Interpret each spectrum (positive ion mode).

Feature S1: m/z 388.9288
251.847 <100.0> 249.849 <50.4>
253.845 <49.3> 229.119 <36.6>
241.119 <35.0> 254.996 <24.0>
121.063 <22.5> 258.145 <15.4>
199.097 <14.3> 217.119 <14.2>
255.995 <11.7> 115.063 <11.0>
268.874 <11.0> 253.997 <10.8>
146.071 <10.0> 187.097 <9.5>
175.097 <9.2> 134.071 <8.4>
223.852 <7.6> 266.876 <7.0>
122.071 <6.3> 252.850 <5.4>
Small ions: 146.071 C8H8N3+, 134.071 C7H8N3+, 122.071 C6H8N3+. Elutes at 6.3 min.

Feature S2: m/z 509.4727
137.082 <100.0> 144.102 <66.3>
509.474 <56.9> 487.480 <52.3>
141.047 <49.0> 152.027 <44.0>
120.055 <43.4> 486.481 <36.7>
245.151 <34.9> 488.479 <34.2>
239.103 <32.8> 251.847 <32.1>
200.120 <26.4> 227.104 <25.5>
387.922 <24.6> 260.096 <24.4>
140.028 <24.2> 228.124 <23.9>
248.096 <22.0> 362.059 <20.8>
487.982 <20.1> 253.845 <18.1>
Small ions: 144.102 C7H14NO2+, 137.082 C6H9N4+, 120.055 C6H6N3+. Elutes at 6.3 min.

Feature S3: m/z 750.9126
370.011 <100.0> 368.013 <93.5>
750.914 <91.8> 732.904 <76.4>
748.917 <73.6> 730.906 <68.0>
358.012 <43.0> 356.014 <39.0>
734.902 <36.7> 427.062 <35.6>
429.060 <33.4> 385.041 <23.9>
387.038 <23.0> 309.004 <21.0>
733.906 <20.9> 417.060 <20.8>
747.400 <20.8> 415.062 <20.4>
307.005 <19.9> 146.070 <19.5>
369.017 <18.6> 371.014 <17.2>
Precursor loses HF to 730.906. Small ions: 146.070 C8H8N3+. Elutes at 6.1 min.

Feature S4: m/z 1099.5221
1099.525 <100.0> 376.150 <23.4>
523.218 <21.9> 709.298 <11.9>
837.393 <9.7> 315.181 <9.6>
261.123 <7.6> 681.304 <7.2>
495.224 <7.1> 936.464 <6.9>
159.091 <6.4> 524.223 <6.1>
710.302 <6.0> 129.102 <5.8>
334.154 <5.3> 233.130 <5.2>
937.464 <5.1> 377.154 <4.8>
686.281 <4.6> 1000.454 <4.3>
[M+H]+ of C58H70N10O12; a weak lead is CC(C)C1NC(=O)C(CCCCN)NC(=O)C(Cc2c[nH]c3ccccc23)NC(=O)C(Cc2ccccc2)NC(=O)C(CC(=O)O)NC(=O)C(Cc2ccc(O)cc2)NC(=O)C2CCCN2C(=O)C(Cc2ccc(O)cc2)NC1=O or something close to it. Likely class: Carboxylic acids and derivatives. Elutes at 6.8 min.
Structure candidates for C58H70N10O12 [M+H]+, most likely first: CC(C)C1NC(=O)C(CCCCN)NC(=O)C(Cc2c[nH]c3ccccc23)NC(=O)C(Cc2ccccc2)NC(=O)C(CC(=O)O)NC(=O)C(Cc2ccc(O)cc2)NC(=O)C2CCCN2C(=O)C(Cc2ccc(O)cc2)NC1=O (0.59) | not listed (0.41)
Fragment ions: 129.102: C6H13N2O+ | 159.091: C10H11N2+ | 261.123: C14H17N2O3+ | 334.154: C20H20N3O2+ | 1000.454: C53H62N9O11+ (C5H9NO lost) | 1099.525: precursor

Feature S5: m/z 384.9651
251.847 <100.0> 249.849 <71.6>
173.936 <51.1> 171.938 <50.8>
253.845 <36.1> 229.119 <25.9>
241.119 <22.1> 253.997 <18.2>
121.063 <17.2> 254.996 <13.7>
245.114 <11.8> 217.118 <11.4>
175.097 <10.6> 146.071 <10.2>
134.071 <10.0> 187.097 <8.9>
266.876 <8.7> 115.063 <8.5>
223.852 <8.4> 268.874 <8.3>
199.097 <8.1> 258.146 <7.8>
Small ions: 146.071 C8H8N3+, 134.071 C7H8N3+. Elutes at 6.5 min.

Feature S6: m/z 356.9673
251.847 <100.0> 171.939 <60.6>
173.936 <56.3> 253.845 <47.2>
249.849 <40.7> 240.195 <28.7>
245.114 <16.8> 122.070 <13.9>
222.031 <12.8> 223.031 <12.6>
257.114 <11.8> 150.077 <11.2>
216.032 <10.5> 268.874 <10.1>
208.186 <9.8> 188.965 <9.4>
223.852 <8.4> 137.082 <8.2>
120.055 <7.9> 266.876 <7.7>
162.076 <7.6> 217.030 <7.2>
Unassigned. Elutes at 6.3 min.

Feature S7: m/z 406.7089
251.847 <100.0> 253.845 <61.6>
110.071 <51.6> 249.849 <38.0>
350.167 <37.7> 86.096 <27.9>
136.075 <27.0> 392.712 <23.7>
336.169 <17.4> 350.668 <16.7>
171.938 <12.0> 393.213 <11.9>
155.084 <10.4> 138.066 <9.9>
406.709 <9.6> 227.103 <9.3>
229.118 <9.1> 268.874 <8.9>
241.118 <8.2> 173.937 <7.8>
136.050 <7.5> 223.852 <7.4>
Small ions: 136.075 C8H10NO+, 110.071 C5H8N3+, 86.096 C5H12N+. Elutes at 6.4 min.

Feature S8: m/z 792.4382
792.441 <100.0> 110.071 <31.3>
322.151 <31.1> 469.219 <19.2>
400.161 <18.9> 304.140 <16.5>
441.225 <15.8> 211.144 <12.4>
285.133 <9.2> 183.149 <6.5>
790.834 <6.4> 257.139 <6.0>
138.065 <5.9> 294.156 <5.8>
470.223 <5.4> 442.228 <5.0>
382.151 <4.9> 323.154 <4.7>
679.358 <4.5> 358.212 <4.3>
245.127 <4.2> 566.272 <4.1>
Small ions: 138.065 C6H8N3O+, 110.071 C5H8N3+. Elutes at 6.2 min.

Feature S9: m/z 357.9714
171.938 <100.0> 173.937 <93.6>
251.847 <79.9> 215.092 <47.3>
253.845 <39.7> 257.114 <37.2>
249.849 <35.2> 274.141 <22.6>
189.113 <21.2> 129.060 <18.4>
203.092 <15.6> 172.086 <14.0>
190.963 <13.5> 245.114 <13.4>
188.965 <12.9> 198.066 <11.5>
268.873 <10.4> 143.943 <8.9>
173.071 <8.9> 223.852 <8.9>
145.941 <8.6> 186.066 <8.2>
No confident match or formula. Elutes at 6.5 min.

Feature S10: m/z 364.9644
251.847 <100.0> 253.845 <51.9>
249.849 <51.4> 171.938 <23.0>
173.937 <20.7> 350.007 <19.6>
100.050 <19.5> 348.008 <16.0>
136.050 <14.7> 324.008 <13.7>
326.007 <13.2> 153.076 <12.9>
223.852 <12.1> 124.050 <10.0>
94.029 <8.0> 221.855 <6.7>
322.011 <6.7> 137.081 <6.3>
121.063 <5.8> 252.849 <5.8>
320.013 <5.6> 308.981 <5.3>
Small ions: 124.050 C5H6N3O+, 100.050 C3H6N3O+, 94.029 C5H4NO+. Elutes at 6.1 min.

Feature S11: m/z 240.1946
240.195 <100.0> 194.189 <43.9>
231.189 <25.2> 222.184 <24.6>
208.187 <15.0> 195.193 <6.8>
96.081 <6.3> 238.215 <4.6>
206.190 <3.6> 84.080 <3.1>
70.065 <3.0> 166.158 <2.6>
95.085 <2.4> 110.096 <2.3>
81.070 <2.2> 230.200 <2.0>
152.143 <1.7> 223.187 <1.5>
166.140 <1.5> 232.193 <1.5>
Tentative composition C14H26NO2+. Elutes at 6.3 min.
Fragment ions: 70.065: C4H8N+ | 81.070: C6H9+ | 84.080: C5H10N+ | 95.085: C7H11+ | 96.081: C6H10N+ | 110.096: C7H12N+ | 166.158: C11H20N+ (C3H6O2 lost) | 194.189: C13H24N+ (CH2O2 lost) | 222.184: C14H24NO+ (H2O lost) | 240.195: precursor

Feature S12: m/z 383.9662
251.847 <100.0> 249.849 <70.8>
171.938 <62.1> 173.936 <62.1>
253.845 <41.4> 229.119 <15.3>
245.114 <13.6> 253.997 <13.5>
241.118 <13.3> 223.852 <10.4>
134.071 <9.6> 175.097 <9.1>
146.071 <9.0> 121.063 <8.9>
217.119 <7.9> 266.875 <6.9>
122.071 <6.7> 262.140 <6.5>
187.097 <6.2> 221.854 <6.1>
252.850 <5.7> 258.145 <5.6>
Small ions: 146.071 C8H8N3+, 134.071 C7H8N3+, 122.071 C6H8N3+. Elutes at 6.4 min.

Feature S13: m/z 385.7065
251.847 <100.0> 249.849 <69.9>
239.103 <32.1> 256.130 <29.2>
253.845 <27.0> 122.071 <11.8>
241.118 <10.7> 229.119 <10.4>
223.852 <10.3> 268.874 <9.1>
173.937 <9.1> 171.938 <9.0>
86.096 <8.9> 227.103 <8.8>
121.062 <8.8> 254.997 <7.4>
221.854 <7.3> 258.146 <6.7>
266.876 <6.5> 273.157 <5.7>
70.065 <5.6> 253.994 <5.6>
Small ions: 122.071 C6H8N3+, 86.096 C5H12N+, 70.065 C4H8N+. Elutes at 6.7 min.

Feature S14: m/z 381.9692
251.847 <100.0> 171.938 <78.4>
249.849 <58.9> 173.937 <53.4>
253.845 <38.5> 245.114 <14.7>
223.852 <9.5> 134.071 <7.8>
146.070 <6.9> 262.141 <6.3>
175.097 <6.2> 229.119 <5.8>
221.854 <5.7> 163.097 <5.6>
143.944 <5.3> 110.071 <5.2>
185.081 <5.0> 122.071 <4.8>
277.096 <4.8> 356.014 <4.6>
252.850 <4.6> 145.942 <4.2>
Small ions: 163.097 C8H11N4+, 146.070 C8H8N3+, 134.071 C7H8N3+, 110.071 C5H8N3+. Elutes at 6.4 min.

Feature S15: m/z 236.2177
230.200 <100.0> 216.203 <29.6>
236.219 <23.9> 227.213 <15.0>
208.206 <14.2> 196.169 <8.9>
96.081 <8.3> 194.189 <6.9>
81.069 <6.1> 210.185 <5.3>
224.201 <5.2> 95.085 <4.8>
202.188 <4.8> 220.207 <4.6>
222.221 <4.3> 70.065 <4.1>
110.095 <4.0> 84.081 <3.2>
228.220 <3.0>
Unassigned. Elutes at 6.8 min.

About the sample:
Organism or sample type: Stylissa (sponge)
Run details: material: frozen sponge tissue; method: C18 reversed phase, positive ESI, Bruker ImpactII Qq-TOF; setting: Guam; extract: dichloromethane-methanol (1:1)
Study: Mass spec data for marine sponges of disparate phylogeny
Keywords: Marine sponge, Natural products
